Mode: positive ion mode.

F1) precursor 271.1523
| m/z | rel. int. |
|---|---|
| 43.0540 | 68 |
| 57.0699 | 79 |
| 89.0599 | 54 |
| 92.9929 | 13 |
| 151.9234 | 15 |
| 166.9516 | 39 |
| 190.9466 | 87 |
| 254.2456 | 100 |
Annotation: By mass alone: 57.0699 C4H9+, 43.0540 C3H7+. Elutes at 27.6 min. Collision energy 20.

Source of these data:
Organism: Homo sapiens
Mass spectrometer: Bruker TIMS tof MS
Study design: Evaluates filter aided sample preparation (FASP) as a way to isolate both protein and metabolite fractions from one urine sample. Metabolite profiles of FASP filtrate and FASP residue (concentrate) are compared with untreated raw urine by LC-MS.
Run details: material: urine; extract: FASP residue (concentrate); chromatography: Reversed phase; Bruker Intensity Solo 1.8 C18-2 (2.1 × 100 mm 1.8 μm 90 Å)
Dataset: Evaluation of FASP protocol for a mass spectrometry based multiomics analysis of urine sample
